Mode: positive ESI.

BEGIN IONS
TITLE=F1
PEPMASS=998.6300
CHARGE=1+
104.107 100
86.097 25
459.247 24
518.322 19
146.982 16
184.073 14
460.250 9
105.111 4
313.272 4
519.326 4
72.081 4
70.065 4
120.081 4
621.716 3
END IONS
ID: Low-mass fragments fit 104.107 C5H14NO+, 86.097 C5H12N+. It comes off at 6.3 min.

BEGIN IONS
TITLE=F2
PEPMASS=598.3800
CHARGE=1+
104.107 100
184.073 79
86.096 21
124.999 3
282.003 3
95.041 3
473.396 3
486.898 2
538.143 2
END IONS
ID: Low-mass fragments fit 104.107 C5H14NO+, 86.096 C5H12N+. It comes off at 6.6 min.

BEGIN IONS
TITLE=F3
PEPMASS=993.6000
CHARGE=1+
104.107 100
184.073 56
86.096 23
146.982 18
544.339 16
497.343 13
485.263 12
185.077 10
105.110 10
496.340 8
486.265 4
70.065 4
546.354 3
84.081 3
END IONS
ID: Low-mass fragments fit 104.107 C5H14NO+, 86.096 C5H12N+. It comes off at 6.6 min.

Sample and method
Species: Mus musculus
Acquired on: Q Exactive
Study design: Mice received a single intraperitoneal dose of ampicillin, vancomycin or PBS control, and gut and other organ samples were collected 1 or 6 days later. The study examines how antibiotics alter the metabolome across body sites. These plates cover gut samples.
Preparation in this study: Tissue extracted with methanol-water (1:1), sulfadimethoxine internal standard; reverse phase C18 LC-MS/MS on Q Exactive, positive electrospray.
Sample: material: duodenum; method: reverse phase C18, positive ESI, Q Exactive; extract: methanol-water (1:1)
Data set: ABX 3D Mouse Plates 1-16
Keywords: 3DMouse
